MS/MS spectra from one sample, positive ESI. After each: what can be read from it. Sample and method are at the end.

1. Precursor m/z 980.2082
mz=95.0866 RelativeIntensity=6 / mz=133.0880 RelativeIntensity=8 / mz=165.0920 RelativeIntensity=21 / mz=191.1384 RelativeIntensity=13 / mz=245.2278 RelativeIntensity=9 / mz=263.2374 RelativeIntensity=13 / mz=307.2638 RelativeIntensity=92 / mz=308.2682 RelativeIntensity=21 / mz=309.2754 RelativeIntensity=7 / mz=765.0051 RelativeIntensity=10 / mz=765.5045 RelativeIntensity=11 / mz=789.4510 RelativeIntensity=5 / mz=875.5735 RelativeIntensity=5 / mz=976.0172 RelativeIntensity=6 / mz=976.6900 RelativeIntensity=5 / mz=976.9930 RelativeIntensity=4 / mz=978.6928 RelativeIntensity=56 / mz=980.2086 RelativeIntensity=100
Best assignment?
Fragments with one fitting formula: 165.0920 C10H13O2+, 95.0866 C7H11+. No confident formula. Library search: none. Retention 780 s.

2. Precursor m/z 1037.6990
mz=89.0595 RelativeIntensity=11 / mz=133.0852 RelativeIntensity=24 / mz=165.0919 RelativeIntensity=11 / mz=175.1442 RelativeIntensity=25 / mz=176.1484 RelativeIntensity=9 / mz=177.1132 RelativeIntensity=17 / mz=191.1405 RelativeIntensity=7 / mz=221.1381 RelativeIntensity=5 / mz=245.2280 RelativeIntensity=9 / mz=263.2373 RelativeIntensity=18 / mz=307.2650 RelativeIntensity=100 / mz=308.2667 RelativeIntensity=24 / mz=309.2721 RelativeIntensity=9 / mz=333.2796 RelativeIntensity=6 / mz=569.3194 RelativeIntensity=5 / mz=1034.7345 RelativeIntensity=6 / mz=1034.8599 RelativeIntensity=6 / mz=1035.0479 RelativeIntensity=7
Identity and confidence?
Fragments with one fitting formula: 165.0919 C10H13O2+, 89.0595 C4H9O2+. No confident formula. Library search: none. Retention 792 s.

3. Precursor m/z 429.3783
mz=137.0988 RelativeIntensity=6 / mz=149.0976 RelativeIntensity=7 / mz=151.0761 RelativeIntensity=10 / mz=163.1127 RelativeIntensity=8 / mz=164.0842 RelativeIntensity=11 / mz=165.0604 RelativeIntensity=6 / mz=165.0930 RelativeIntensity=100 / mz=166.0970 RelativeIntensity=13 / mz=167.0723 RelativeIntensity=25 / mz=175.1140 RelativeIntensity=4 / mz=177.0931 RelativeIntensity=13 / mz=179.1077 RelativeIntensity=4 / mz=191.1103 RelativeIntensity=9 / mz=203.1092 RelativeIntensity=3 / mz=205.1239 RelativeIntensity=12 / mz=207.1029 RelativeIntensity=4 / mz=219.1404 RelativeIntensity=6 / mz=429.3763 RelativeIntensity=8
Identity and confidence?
Fragments with one fitting formula: 163.1127 C11H15O+, 151.0761 C9H11O2+. No confident formula. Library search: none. Retention 620 s.

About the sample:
Source given for the study: food metagenome
Instrument: maXis
Method: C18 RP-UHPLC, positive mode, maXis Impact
Extract: ethanol
Material: Milk_cows_fluid_1_fat
Project: GFOP - Food - Plate8 normalLQ
